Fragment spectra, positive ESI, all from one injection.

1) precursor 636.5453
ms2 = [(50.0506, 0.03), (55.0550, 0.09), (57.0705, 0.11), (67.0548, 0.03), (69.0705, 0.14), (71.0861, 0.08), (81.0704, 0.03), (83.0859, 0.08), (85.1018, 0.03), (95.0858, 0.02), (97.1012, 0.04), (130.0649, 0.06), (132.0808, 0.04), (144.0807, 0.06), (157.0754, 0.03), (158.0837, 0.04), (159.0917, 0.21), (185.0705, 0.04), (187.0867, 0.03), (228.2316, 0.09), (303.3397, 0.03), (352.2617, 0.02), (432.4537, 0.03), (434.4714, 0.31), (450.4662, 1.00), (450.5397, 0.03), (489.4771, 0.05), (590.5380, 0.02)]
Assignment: Low-mass fragments fit 159.0917 C10H11N2+, 144.0807 C10H10N+, 130.0649 C9H8N+, 83.0859 C6H11+. Commonly read as 159.0917 (tryptophan immonium), though other structures fit. Tentative formulas, best first: C41H70N3O2+ (score 0.44, explains 65%). Retention 6.3 min.

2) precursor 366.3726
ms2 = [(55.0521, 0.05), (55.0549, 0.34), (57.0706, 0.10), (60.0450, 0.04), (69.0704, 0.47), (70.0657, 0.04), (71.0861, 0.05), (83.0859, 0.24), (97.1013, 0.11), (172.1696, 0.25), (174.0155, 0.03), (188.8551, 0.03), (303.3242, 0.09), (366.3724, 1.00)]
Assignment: Likely formula C24H47NO ([M+H]+, ion C24H48NO+). Confidence 0.85. Retention 6.3 min.
Peak assignments: 55.0549 = C4H7+ | 57.0706 = C4H9+ | 60.0450 = C2H6NO+ | 69.0704 = C5H9+ | 70.0657 = C4H8N+ | 71.0861 = C5H11+ | 83.0859 = C6H11+ | 97.1013 = C7H13+ | 172.1696 = C10H22NO+ (C14H26 lost) | 366.3724 = C24H48NO+ (precursor)

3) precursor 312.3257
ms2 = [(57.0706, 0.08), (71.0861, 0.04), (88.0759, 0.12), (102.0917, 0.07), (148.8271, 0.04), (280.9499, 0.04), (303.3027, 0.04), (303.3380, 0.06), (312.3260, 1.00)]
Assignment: [M+H]+ of C20H41NO; a weak lead is 4-hexadecylmorpholine, CCCCCCCCCCCCCCCCN1CCOCC1 or something close to it. Confidence 0.57. Retention 6.4 min.
Peak assignments: 57.0706 = C4H9+ | 71.0861 = C5H11+ | 88.0759 = C4H10NO+ | 102.0917 = C5H12NO+ | 312.3260 = C20H42NO+ (precursor)
Ranked candidates for C20H41NO [M+H]+: 4-hexadecylmorpholine, CCCCCCCCCCCCCCCCN1CCOCC1, p=57% | something else, p=43%

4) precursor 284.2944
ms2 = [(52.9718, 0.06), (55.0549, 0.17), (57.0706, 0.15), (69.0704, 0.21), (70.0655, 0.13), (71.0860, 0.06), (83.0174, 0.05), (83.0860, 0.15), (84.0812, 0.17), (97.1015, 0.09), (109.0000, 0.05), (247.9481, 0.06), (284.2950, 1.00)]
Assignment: Likely formula C18H37NO ([M+H]+, ion C18H38NO+). Confidence 0.87. Retention 6.4 min.
Peak assignments: 55.0549 = C4H7+ | 57.0706 = C4H9+ | 69.0704 = C5H9+ | 70.0655 = C4H8N+ | 71.0860 = C5H11+ | 83.0860 = C6H11+ | 84.0812 = C5H10N+ | 97.1015 = C7H13+ (C11H25NO lost) | 284.2950 = C18H38NO+ (precursor)
Ranked candidates for C18H37NO [M+H]+: N-octadecylidenehydroxylamine, CCCCCCCCCCCCCCCCCC=NO, p=18% | something else, p=82%

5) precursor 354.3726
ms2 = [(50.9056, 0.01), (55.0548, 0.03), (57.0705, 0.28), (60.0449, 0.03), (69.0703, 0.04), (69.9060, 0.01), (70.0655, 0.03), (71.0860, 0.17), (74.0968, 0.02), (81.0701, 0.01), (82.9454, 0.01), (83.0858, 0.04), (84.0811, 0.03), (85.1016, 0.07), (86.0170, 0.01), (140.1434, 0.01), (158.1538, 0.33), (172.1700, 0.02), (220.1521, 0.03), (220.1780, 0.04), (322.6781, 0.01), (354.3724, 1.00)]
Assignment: Likely formula C23H47NO ([M+H]+, ion C23H48NO+). Confidence 0.86. Retention 6.5 min.
Peak assignments: 55.0548 = C4H7+ | 57.0705 = C4H9+ | 60.0449 = C2H6NO+ | 69.0703 = C5H9+ | 70.0655 = C4H8N+ | 71.0860 = C5H11+ | 74.0968 = C4H12N+ | 81.0701 = C6H9+ | 83.0858 = C6H11+ | 84.0811 = C5H10N+ | 85.1016 = C6H13+ | 140.1434 = C9H18N+ | 158.1538 = C9H20NO+ (C14H28 lost) | 172.1700 = C10H22NO+ (C13H26 lost) | 354.3724 = C23H48NO+ (precursor)

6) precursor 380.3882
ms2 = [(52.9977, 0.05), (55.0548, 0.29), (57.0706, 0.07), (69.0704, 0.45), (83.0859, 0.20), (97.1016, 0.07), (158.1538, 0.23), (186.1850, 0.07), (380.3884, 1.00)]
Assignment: Likely formula C25H49NO ([M+H]+, ion C25H50NO+). Confidence 0.76. Retention 6.5 min.
Peak assignments: 55.0548 = C4H7+ | 57.0706 = C4H9+ | 69.0704 = C5H9+ | 83.0859 = C6H11+ | 97.1016 = C7H13+ | 158.1538 = C9H20NO+ | 186.1850 = C11H24NO+ (C14H26 lost) | 380.3884 = C25H50NO+ (precursor)

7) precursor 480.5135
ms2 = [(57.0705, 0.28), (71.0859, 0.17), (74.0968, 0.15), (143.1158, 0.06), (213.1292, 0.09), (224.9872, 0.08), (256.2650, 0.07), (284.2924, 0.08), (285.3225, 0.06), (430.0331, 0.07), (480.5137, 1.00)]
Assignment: Likely formula C32H65NO ([M+H]+, ion C32H66NO+). This scan alone may not settle the call. Confidence 0.80. Retention 6.7 min.
Peak assignments: 57.0705 = C4H9+ | 71.0859 = C5H11+ | 74.0968 = C4H12N+ | 480.5137 = C32H66NO+ (precursor)

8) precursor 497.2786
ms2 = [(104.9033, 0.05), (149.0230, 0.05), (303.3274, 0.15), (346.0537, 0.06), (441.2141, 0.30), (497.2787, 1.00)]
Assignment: Tentative composition C24H41N4O5S+. This scan alone may not settle the call. Retention 6.8 min.

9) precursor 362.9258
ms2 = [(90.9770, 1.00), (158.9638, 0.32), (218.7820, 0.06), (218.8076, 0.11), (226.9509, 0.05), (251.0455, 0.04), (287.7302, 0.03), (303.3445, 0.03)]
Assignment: Likely salt cluster ion: C5H5O10Na6+. Confidence 0.94. Retention 6.9 min.

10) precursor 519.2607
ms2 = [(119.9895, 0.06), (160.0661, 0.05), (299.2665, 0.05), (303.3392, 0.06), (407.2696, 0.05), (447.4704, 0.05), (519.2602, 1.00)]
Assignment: Tentative composition C24H40N4NaO5S+. This ion alone may not settle the call. Retention 6.9 min.

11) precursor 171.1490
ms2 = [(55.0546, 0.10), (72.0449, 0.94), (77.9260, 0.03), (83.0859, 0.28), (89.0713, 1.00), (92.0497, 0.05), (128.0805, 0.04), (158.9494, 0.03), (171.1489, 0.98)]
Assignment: Likely formula C9H18N2O ([M+H]+, ion C9H19N2O+). Confidence 0.90. Retention 6.9 min.
Peak assignments: 55.0546 = C4H7+ (C5H12N2O lost) | 72.0449 = C3H6NO+ (C6H13N lost) | 83.0859 = C6H11+ (C3H8N2O lost) | 89.0713 = C3H9N2O+ (C6H10 lost) | 92.0497 = C6H6N+ (C3H13NO lost) | 171.1489 = C9H19N2O+ (precursor)
Ranked candidates for C9H18N2O [M+H]+: 3-Cyclohexyl-1,1-dimethylurea, CN(C)C(=O)NC1CCCCC1, p=28% | something else, p=72%

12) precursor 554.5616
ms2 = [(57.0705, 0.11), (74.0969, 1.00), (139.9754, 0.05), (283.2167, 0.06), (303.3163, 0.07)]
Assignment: Low-mass fragments fit 74.0969 C4H12N+. Tentative formulas, best first: C34H72N3O2+ (score 0.13, explains 60%). Retention 7.1 min.

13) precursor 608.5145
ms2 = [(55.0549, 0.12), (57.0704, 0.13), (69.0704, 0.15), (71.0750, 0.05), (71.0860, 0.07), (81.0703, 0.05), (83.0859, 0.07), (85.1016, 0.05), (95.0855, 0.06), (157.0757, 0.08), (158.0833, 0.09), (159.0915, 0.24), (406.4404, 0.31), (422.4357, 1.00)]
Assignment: Tentative formulas, best first: C39H66N3O2+ (score 0.73, explains 76%). Assuming C39H66N3O2+: fragment formulas: 422.4357 C28H56NO+, 406.4404 C28H56N+, 159.0915 C10H11N2+, 157.0757 C10H9N2+, 95.0855 C7H11+, 85.1016 C6H13+, 83.0859 C6H11+, 81.0703 C6H9+, 71.0860 C5H11+, 69.0704 C5H9+, 57.0704 C4H9+, 55.0549 C4H7+. Retention 7.5 min.

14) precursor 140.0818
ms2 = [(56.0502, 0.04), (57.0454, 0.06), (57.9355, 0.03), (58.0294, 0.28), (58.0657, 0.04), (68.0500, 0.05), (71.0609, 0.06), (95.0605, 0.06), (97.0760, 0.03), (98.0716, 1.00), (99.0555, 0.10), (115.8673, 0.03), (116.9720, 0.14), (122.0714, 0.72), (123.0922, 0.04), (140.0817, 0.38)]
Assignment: Likely formula C6H9N3O ([M+H]+, ion C6H10N3O+). Confidence 0.84. Retention 7.5 min.
Peak assignments: 57.0454 = C2H5N2+ (C4H5NO lost) | 58.0294 = C2H4NO+ (C4H6N2 lost) | 68.0500 = C4H6N+ (C2H4N2O lost) | 71.0609 = C3H7N2+ (C3H3NO lost) | 95.0605 = C5H7N2+ (CH3NO lost) | 98.0716 = C4H8N3+ (C2H2O lost) | 99.0555 = C4H7N2O+ (C2H3N lost) | 122.0714 = C6H8N3+ (H2O lost) | 140.0817 = C6H10N3O+ (precursor)

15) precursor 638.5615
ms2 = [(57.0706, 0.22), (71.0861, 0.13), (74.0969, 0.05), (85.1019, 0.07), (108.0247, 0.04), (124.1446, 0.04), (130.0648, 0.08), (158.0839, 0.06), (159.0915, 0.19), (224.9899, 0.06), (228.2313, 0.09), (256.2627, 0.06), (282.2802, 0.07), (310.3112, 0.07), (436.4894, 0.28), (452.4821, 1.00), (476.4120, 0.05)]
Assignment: Low-mass fragments fit 159.0915 C10H11N2+, 130.0648 C9H8N+, 74.0969 C4H12N+. Commonly read as 159.0915 (tryptophan immonium), though other structures fit. Tentative formulas, best first: C41H72N3O2+ (score 0.47, explains 51%). Retention 7.6 min.

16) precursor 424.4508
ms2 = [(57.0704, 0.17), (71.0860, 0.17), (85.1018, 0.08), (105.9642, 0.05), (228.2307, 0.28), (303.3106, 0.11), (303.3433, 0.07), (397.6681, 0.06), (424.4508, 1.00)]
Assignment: Tentative composition C28H58NO+. This scan alone may not settle the call. Retention 7.7 min.

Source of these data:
Instrument: Q Exactive HF
Preparation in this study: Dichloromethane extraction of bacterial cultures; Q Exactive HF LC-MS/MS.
Run type: pooled QC
Data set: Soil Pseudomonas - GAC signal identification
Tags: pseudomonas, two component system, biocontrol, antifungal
